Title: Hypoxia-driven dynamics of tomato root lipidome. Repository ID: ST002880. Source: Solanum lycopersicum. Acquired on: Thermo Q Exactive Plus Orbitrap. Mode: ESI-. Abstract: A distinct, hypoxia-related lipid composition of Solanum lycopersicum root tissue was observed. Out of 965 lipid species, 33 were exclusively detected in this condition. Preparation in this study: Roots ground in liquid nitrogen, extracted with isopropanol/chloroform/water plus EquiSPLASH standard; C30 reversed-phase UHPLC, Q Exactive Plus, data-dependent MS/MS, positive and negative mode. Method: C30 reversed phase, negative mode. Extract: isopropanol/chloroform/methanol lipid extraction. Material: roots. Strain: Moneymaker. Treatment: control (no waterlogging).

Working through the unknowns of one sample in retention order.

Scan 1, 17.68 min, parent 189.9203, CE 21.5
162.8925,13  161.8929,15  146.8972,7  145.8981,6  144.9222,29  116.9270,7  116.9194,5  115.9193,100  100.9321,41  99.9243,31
Reads as inorganic or metal-containing ion.

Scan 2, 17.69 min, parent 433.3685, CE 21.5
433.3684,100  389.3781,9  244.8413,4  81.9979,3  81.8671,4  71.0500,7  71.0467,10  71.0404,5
Ion formula C28H49O3-; adduct and structure open. This scan alone may not settle the call.

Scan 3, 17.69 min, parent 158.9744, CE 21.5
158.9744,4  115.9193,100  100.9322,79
Reads as inorganic or metal-containing ion.

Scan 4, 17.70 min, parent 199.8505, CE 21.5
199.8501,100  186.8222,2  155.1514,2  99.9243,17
Reads as inorganic or metal-containing ion. This scan alone may not settle the call.

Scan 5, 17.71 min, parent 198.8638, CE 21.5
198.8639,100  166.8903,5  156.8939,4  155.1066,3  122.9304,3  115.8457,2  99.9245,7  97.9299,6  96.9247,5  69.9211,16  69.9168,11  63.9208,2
Reads as inorganic or metal-containing ion.

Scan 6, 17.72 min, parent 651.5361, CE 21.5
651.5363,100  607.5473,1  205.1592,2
Ion C43H71O4-, likely [M-H]- of C43H72O4; structure open.
Peak formulas, by exact mass: 651.5363 precursor; 607.5473 C42H71O2- (loss of CO2); 205.1592 C14H21O-

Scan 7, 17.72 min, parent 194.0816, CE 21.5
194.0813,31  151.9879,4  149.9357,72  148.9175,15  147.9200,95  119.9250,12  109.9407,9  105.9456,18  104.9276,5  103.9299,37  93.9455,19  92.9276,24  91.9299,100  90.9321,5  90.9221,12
Reads as inorganic or metal-containing ion. The spectrum may be mixed.

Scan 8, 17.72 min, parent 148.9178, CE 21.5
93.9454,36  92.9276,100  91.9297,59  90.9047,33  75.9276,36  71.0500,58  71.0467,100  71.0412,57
Reads as inorganic or metal-containing ion.

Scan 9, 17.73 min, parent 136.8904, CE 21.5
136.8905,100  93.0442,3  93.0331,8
Reads as inorganic or metal-containing ion. This scan alone may not settle the call.

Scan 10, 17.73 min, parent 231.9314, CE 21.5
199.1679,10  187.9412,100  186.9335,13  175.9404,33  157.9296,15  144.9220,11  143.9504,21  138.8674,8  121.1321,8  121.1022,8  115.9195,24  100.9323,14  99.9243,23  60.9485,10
Reads as inorganic or metal-containing ion.

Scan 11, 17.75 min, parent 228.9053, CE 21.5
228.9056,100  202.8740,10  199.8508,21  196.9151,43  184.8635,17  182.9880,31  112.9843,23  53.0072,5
Reads as inorganic or metal-containing ion.

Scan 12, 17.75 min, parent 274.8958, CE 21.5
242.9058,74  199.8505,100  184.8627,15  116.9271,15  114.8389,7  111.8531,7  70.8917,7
Reads as inorganic or metal-containing ion.

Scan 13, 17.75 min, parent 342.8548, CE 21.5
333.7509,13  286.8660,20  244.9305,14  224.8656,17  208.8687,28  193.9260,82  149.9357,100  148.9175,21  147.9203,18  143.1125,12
Reads as inorganic or metal-containing ion.

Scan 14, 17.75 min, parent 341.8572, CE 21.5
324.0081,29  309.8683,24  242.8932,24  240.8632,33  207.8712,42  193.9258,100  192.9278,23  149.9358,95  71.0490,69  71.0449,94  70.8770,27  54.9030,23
Reads as inorganic or metal-containing ion.

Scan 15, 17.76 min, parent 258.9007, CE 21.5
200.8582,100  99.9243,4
Reads as inorganic or metal-containing ion. This scan alone may not settle the call.
